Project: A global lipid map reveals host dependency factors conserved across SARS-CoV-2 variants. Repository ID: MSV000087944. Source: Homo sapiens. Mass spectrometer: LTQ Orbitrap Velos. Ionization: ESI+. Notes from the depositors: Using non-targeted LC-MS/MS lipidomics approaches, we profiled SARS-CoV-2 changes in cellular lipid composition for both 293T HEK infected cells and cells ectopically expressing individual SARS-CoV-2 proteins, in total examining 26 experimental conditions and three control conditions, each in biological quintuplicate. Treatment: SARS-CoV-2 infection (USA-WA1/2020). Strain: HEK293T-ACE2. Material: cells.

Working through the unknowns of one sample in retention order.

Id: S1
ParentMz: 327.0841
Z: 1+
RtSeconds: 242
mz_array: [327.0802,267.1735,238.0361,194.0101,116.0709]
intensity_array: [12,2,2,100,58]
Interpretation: Formula candidates: C14H19N2O3S2+ (score 0.62, explains 88%). Top candidate: [M+H]+ of C14H18N2O3S2. Under C14H19N2O3S2+: assigned ions: 194.0101 C9H8NS2+, 116.0709 C5H10NO2+.

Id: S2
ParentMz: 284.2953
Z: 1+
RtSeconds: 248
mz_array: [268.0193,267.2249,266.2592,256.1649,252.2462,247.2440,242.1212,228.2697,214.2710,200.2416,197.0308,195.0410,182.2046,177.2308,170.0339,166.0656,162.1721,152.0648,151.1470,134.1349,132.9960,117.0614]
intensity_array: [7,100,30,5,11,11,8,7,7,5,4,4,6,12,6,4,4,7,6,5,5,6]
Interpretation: Ion formula probably C18H38NO+. Some main peaks are unassigned, so the spectrum may be mixed.

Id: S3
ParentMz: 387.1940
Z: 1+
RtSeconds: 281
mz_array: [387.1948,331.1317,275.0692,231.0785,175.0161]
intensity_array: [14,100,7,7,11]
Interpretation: Formula candidates: C19H32O6P+ (score 0.55, explains 95%). Under C19H32O6P+: assigned ions: 331.1317 C15H24O6P+, 275.0692 C11H16O6P+, 231.0785 C10H16O4P+, 175.0161 C6H8O4P+. Losses from the precursor: C4H8 to 331.1317.

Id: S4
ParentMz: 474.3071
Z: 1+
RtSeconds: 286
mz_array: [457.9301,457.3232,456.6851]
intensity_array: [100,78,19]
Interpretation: Composition C24H44NO8+; not identified further. This scan alone may not settle the call. Some main peaks are unassigned, so the spectrum may be mixed.

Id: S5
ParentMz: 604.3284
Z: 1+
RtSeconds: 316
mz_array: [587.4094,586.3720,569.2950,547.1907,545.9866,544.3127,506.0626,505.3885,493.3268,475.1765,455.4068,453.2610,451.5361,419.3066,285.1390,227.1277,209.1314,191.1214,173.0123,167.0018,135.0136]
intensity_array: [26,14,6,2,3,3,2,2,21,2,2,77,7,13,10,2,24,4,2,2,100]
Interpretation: Composition C36H46NO7+; not identified further. This scan alone may not settle the call. Some main peaks are unassigned, so the spectrum may be mixed.

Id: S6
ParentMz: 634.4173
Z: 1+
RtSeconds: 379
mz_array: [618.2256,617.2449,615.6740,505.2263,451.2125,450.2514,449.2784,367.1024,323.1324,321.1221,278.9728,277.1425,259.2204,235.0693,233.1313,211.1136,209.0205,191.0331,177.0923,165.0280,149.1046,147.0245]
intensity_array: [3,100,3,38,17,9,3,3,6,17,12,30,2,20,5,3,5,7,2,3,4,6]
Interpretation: Composition C32H60NO11+; not identified further. This scan alone may not settle the call. Some main peaks are unassigned, so the spectrum may be mixed.

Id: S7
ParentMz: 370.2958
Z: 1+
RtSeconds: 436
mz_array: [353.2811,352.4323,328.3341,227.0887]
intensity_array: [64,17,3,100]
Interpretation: Ion formula probably C21H40NO4+. Some main peaks are unassigned, so the spectrum may be mixed.

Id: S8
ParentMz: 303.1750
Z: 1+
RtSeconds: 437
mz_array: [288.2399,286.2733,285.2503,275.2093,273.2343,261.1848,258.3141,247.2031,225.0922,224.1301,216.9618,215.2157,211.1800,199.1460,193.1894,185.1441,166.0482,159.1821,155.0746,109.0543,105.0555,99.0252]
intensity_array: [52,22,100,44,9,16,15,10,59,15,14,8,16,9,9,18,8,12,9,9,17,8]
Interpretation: Ion formula probably C22H23O+. Another ion of the same compound would help confirm this. Some main peaks are unassigned, so the spectrum may be mixed.

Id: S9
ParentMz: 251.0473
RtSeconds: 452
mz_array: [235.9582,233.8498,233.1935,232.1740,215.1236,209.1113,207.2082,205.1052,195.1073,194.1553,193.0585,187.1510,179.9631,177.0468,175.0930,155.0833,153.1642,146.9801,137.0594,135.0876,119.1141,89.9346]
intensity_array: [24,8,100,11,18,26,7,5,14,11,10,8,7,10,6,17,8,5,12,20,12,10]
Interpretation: Losses from the precursor: C2H2O3 to 177.0468.

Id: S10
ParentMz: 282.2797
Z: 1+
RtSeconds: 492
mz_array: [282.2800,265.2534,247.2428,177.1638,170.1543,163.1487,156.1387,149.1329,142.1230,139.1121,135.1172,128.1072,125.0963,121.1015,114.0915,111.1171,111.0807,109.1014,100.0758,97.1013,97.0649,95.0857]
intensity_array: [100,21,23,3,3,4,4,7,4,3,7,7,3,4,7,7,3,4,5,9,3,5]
ann: ["C18H36NO+ (precursor)","C18H33O+ (loss of NH3)","C18H31+ (loss of H2O + NH3)",null,"C10H20NO+ (loss of C8H16)",null,"C9H18NO+ (loss of C9H18)","C11H17+ (loss of C7H19NO)","C8H16NO+ (loss of C10H20)","C9H15O+ (loss of C9H21N)","C10H15+ (loss of C8H21NO)","C7H14NO+ (loss of C11H22)","C8H13O+ (loss of C10H23N)","C9H13+ (loss of C9H23NO)","C6H12NO+ (loss of C12H24)","C8H15+ (loss of C10H21NO)","C7H11O+ (loss of C11H25N)","C8H13+ (loss of C10H23NO)","C5H10NO+ (loss of C13H26)","C7H13+ (loss of C11H23NO)","C6H9O+ (loss of C12H27N)","C7H11+ (loss of C11H25NO)"]
Interpretation: A weak lead: FA 18:1 amide, C18H35NO, [M+H]+. (p = 0.61)

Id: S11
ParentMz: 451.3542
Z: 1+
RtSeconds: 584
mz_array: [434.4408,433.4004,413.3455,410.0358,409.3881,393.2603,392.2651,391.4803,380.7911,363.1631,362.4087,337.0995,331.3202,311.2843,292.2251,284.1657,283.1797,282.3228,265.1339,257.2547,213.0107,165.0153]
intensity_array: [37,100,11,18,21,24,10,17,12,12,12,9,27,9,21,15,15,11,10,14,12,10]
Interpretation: Ion formula probably C26H47N2O4+. Some main peaks are unassigned, so the spectrum may be mixed.

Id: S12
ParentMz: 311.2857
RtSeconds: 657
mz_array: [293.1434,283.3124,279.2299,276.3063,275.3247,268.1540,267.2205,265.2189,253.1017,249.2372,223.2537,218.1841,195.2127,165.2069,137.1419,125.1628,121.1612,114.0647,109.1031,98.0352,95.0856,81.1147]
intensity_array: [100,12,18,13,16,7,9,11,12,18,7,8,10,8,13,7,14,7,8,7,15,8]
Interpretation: Fragments with one fitting formula: 98.0352 C3H4N3O+, 95.0856 C7H11+.

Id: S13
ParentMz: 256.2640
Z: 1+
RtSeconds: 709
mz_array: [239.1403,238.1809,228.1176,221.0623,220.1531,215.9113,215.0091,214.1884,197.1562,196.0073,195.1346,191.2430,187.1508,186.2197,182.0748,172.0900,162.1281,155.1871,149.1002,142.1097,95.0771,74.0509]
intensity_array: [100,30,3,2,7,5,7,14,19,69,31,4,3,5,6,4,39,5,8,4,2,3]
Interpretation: Ion formula probably C16H34NO+. Some main peaks are unassigned, so the spectrum may be mixed.

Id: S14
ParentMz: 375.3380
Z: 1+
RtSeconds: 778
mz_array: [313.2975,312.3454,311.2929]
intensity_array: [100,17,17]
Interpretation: Ion formula probably C22H45O4+. What was isolated is the M+2 isotope of that ion.

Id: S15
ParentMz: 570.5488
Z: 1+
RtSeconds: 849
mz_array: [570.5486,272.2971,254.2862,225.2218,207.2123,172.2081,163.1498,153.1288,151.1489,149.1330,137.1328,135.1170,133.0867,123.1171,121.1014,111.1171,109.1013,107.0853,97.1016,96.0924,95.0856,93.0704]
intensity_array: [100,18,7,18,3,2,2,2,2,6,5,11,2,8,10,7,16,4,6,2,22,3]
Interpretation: Fragments with one fitting formula: 151.1489 C11H19+, 149.1330 C11H17+, 137.1328 C10H17+, 135.1170 C10H15+, 133.0867 C6H13O3+, 123.1171 C9H15+, 121.1014 C9H13+, 111.1171 C8H15+, 109.1013 C8H13+, 107.0853 C8H11+, 97.1016 C7H13+, 95.0856 C7H11+, 93.0704 C7H9+.

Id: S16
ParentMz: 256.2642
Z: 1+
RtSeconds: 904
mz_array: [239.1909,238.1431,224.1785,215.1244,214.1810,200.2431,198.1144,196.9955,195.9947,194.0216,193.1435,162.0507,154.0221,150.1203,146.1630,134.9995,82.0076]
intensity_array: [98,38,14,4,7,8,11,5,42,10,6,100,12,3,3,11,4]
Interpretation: Ion formula probably C16H34NO+. This scan alone may not settle the call. Some main peaks are unassigned, so the spectrum may be mixed.

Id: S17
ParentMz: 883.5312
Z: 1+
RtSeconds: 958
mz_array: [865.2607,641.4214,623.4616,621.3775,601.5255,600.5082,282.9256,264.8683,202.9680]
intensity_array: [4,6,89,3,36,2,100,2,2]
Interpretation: Ion formula probably C45H81NaO13P+. Another ion of the same compound would help confirm this.

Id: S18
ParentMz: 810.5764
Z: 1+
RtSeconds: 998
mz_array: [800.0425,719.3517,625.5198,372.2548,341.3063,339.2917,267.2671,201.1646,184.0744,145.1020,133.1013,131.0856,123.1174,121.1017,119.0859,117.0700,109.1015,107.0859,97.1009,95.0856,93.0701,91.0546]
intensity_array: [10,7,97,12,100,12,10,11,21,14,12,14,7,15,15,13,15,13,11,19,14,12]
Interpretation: Fragments with one fitting formula: 145.1020 C11H13+, 133.1013 C10H13+, 131.0856 C10H11+, 123.1174 C9H15+, 121.1017 C9H13+, 119.0859 C9H11+, 117.0700 C9H9+, 109.1015 C8H13+, 107.0859 C8H11+, 97.1009 C7H13+, 95.0856 C7H11+, 93.0701 C7H9+, 91.0546 C7H7+.

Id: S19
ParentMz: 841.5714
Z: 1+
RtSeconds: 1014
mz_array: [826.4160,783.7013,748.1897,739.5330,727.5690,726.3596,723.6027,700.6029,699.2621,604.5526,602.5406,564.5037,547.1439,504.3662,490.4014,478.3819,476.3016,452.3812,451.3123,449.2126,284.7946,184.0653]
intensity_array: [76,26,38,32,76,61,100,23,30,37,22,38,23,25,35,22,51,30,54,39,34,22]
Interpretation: Ion formula probably C45H82N2O10P+.

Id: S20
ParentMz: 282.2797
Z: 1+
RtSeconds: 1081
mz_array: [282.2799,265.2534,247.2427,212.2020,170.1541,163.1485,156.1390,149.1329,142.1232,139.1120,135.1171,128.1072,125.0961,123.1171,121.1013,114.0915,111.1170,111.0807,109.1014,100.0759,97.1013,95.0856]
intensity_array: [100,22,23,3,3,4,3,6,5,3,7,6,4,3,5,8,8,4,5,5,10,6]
ann: ["C18H36NO+ (precursor)","C18H33O+ (loss of NH3)","C18H31+ (loss of H2O + NH3)","C13H26NO+ (loss of C5H10)","C10H20NO+ (loss of C8H16)",null,"C9H18NO+ (loss of C9H18)","C11H17+ (loss of C7H19NO)","C8H16NO+ (loss of C10H20)","C9H15O+ (loss of C9H21N)","C10H15+ (loss of C8H21NO)","C7H14NO+ (loss of C11H22)","C8H13O+ (loss of C10H23N)","C9H15+ (loss of C9H21NO)","C9H13+ (loss of C9H23NO)","C6H12NO+ (loss of C12H24)","C8H15+ (loss of C10H21NO)","C7H11O+ (loss of C11H25N)","C8H13+ (loss of C10H23NO)","C5H10NO+ (loss of C13H26)","C7H13+ (loss of C11H23NO)","C7H11+ (loss of C11H25NO)"]
Interpretation: A weak lead: FA 18:1 amide, C18H35NO, [M+H]+. (p = 0.61)

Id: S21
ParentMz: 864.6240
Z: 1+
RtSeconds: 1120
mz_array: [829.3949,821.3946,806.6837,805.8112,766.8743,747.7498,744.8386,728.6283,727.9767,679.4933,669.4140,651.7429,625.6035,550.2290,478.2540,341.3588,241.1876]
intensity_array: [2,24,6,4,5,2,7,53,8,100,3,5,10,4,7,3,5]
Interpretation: Ion formula probably C46H88NO13+. What was isolated is the M+2 isotope of that ion.

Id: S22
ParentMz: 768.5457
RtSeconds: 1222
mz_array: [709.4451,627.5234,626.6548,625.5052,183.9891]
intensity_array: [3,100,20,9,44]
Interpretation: Probably PE 38:5, C43H76NO8P, as [M+H]+. What was isolated is the M+2 isotope of that ion. (p = 0.85)
